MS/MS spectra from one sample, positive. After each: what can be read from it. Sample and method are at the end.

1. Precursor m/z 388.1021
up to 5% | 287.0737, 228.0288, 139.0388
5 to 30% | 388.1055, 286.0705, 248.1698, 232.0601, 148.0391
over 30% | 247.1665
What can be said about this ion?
Ion formula probably C19H18NO8+. RT 224 s.

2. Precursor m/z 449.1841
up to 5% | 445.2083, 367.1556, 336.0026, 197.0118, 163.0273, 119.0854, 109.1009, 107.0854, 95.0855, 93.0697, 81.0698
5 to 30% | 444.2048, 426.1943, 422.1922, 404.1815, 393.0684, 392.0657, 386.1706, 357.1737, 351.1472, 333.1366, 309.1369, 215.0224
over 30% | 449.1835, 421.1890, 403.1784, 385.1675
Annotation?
Neutral losses: CO to 421.1890, CH2O2 to 403.1784, CH2O2 + H2O to 385.1675. Candidate ion formulas, none certain: C21H29N4O5S+, score 0.24. RT 275 s.

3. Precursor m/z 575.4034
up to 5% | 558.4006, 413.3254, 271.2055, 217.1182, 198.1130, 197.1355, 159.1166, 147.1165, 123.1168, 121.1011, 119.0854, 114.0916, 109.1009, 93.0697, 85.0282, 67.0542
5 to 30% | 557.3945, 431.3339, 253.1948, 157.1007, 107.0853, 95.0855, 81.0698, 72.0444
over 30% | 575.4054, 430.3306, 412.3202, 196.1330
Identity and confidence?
Ion formula probably C33H55N2O6+. Estimated probability 0.76. RT 282 s.
Peaks:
575.4054 = precursor
557.3945 = C33H53N2O5+ (H2O lost)
430.3306 = C27H44NO3+ (C6H11NO3 lost)
412.3202 = C27H42NO2+ (C6H13NO4 lost)
253.1948 = C19H25+
217.1182 = C9H17N2O4+
196.1330 = C11H18NO2+
157.1007 = C12H13+
147.1165 = C11H15+
114.0916 = C6H12NO+
109.1009 = C8H13+
107.0853 = C8H11+
95.0855 = C7H11+
85.0282 = C4H5O2+
81.0698 = C6H9+
72.0444 = C3H6NO+

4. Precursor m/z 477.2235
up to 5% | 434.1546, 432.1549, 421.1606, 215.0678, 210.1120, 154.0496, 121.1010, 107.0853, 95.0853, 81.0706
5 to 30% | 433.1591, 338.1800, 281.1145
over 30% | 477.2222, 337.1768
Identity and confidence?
Ion formula probably C27H34NaO6+. This ion alone may not settle the call. Estimated probability 0.83. RT 299 s.
Peaks:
477.2222 = precursor
421.1606 = C23H26NaO6+ (C4H8 lost)
337.1768 = C20H26NaO3+ (C7H8O3 lost)
281.1145 = C16H18NaO3+ (C11H16O3 lost)
95.0853 = C7H11+
81.0706 = C6H9+

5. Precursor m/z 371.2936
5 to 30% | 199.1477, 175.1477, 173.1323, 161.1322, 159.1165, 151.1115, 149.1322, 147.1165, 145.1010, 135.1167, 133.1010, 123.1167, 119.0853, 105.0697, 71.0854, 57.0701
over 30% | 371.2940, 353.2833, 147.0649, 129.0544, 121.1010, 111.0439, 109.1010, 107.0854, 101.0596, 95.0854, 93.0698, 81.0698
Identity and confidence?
Ion formula C25H39O2+; adduct and structure open. Estimated probability 1.00. RT 306 s.
Peaks:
371.2940 = precursor
353.2833 = C25H37O+ (H2O lost)
199.1477 = C15H19+ (C10H20O2 lost)
175.1477 = C13H19+ (C12H20O2 lost)
173.1323 = C13H17+ (C12H22O2 lost)
161.1322 = C12H17+
159.1165 = C12H15+
151.1115 = C10H15O+
149.1322 = C11H17+
147.1165 = C11H15+
145.1010 = C11H13+
135.1167 = C10H15+
133.1010 = C10H13+
123.1167 = C9H15+
119.0853 = C9H11+
111.0439 = C6H7O2+
109.1010 = C8H13+
107.0854 = C8H11+
105.0697 = C8H9+
101.0596 = C5H9O2+
95.0854 = C7H11+
93.0698 = C7H9+
81.0698 = C6H9+
71.0854 = C5H11+
57.0701 = C4H9+

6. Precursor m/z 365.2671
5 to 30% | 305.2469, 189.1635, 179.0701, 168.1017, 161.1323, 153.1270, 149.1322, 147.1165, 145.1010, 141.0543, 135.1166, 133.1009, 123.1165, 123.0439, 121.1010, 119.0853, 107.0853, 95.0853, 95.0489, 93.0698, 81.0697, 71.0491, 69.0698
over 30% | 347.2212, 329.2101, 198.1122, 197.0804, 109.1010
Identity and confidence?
Neutral losses: C2H4O2 to 305.2469. Small ions: 161.1323 C12H17+, 153.1270 C10H17O+, 149.1322 C11H17+, 147.1165 C11H15+, 145.1010 C11H13+, 141.0543 C7H9O3+, 135.1166 C10H15+, 133.1009 C10H13+, 123.1165 C9H15+, 123.0439 C7H7O2+, 119.0853 C9H11+, 109.1010 C8H13+, 107.0853 C8H11+, 95.0853 C7H11+, 95.0489 C6H7O+, 93.0698 C7H9+, 81.0697 C6H9+, 71.0491 C4H7O+, 69.0698 C5H9+. RT 328 s.

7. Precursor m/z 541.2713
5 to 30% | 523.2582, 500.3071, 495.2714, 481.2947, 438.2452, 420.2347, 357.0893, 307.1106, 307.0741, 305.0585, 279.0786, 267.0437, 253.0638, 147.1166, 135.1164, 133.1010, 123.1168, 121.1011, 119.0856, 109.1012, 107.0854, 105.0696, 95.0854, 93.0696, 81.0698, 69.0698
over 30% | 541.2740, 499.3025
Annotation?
Small ions: 147.1166 C11H15+, 135.1164 C10H15+, 133.1010 C10H13+, 123.1168 C9H15+, 119.0856 C9H11+, 109.1012 C8H13+, 107.0854 C8H11+, 105.0696 C8H9+, 95.0854 C7H11+, 93.0696 C7H9+, 81.0698 C6H9+, 69.0698 C5H9+. RT 342 s.

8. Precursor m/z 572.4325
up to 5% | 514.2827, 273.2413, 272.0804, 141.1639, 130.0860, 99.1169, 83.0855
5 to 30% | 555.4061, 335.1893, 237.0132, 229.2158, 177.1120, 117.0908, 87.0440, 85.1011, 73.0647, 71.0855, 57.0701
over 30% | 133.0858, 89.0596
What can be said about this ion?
Small ions: 133.0858 C6H13O3+, 117.0908 C6H13O2+, 89.0596 C4H9O2+, 87.0440 C4H7O2+, 85.1011 C6H13+, 73.0647 C4H9O+, 71.0855 C5H11+, 57.0701 C4H9+. Often a marker: 133.0858 (polyethylene glycol unit), 89.0596 (polyethylene glycol unit); isomers are possible. RT 390 s.

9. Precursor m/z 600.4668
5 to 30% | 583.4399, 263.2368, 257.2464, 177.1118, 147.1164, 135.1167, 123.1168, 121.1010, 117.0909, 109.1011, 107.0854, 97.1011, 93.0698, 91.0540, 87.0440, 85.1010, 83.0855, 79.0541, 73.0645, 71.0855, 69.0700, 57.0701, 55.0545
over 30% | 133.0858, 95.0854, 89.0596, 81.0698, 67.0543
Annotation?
[M+NH4]+ of C30H62O10; a weak lead is Polidocanol, CCCCCCCCCCCCOCCOCCOCCOCCOCCOCCOCCOCCOCCO or something close to it. Estimated probability 0.53. RT 436 s.
Peaks:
583.4399 = C30H63O10+ (NH3 lost)
263.2368 = C18H31O+
257.2464 = C16H33O2+
177.1118 = C8H17O4+
147.1164 = C11H15+
135.1167 = C10H15+
133.0858 = C6H13O3+
123.1168 = C9H15+
117.0909 = C6H13O2+
109.1011 = C8H13+
107.0854 = C8H11+
97.1011 = C7H13+
95.0854 = C7H11+
93.0698 = C7H9+
91.0540 = C7H7+
89.0596 = C4H9O2+
87.0440 = C4H7O2+
85.1010 = C6H13+
83.0855 = C6H11+
81.0698 = C6H9+
79.0541 = C6H7+
73.0645 = C4H9O+
71.0855 = C5H11+
69.0700 = C5H9+
67.0543 = C5H7+
57.0701 = C4H9+
55.0545 = C4H7+

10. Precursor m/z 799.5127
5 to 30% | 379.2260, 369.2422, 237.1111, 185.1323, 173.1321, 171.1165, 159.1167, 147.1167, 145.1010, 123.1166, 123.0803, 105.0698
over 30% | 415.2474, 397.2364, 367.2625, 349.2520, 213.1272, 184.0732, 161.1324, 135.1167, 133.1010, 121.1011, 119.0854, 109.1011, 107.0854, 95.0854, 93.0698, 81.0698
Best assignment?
Small ions: 173.1321 C13H17+, 171.1165 C13H15+, 161.1324 C12H17+, 159.1167 C12H15+, 147.1167 C11H15+, 145.1010 C11H13+, 135.1167 C10H15+, 133.1010 C10H13+, 123.1166 C9H15+, 123.0803 C8H11O+, 119.0854 C9H11+, 109.1011 C8H13+, 107.0854 C8H11+, 105.0698 C8H9+, 95.0854 C7H11+, 93.0698 C7H9+, 81.0698 C6H9+. RT 437 s.

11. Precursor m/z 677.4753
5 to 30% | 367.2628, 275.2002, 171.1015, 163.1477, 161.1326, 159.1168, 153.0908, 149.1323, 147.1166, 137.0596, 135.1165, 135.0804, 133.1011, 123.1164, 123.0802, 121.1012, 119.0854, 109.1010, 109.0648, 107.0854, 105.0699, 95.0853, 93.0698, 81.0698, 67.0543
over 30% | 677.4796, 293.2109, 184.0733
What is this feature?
Candidate ion formulas, none certain: C43H65O6+, score 0.53; C36H70O9P+, score 0.24. If right, neutral C43H64O6, [M+H]+. If C43H65O6+: peaks explained: 367.2628 C25H35O2+, 293.2109 C18H29O3+, 275.2002 C18H27O2+, 171.1015 C9H15O3+, 163.1477 C12H19+, 161.1326 C12H17+, 159.1168 C12H15+, 153.0908 C9H13O2+, 149.1323 C11H17+, 147.1166 C11H15+, 137.0596 C8H9O2+, 135.1165 C10H15+, 135.0804 C9H11O+, 133.1011 C10H13+, 123.1164 C9H15+, 123.0802 C8H11O+, 119.0854 C9H11+, 109.1010 C8H13+, 109.0648 C7H9O+, 107.0854 C8H11+, 105.0699 C8H9+, 95.0853 C7H11+, 93.0698 C7H9+, 81.0698 C6H9+, 67.0543 C5H7+. RT 448 s.

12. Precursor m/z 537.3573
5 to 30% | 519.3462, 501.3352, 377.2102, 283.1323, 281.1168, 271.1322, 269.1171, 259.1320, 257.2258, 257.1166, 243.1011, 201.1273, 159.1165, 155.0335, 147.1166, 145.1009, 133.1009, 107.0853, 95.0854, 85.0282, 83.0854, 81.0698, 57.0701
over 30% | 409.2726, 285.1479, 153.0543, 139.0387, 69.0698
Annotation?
Likely formula C34H48O5 ([M+H]+, ion C34H49O5+). Estimated probability 0.80. RT 500 s.
Peaks:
519.3462 = C34H47O4+ (H2O lost)
501.3352 = C34H45O3+ (2 H2O lost)
409.2726 = C27H37O3+ (C7H12O2 lost)
377.2102 = C25H29O3+ (C9H20O2 lost)
285.1479 = C18H21O3+
283.1323 = C18H19O3+
281.1168 = C18H17O3+
271.1322 = C17H19O3+
269.1171 = C17H17O3+
259.1320 = C16H19O3+
257.2258 = C19H29+
257.1166 = C16H17O3+
243.1011 = C15H15O3+
201.1273 = C14H17O+
159.1165 = C12H15+
155.0335 = C7H7O4+
153.0543 = C8H9O3+
147.1166 = C11H15+
145.1009 = C11H13+
139.0387 = C7H7O3+
133.1009 = C10H13+
107.0853 = C8H11+
95.0854 = C7H11+
85.0282 = C4H5O2+
83.0854 = C6H11+
81.0698 = C6H9+
69.0698 = C5H9+
57.0701 = C4H9+

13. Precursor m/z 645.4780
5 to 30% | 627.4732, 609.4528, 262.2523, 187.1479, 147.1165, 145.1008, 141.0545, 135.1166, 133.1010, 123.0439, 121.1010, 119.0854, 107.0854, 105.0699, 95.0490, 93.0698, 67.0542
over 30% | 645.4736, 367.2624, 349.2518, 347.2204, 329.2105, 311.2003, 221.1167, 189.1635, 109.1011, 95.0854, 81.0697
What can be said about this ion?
Small ions: 147.1165 C11H15+, 145.1008 C11H13+, 141.0545 C7H9O3+, 135.1166 C10H15+, 133.1010 C10H13+, 123.0439 C7H7O2+, 119.0854 C9H11+, 109.1011 C8H13+, 107.0854 C8H11+, 105.0699 C8H9+, 95.0854 C7H11+, 95.0490 C6H7O+, 93.0698 C7H9+, 81.0697 C6H9+, 67.0542 C5H7+. Candidate ion formulas, none certain: C33H65N4O8+, score 0.25. RT 571 s.

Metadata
Organism or sample type: Alternaria
Instrument: Q Exactive
Run details: material: fungal culture extract; extract: ethyl acetate; time: 3 weeks; method: C18 reverse phase, positive ESI, Q Exactive
Title: Chemical and Genetic Fungal Diversity
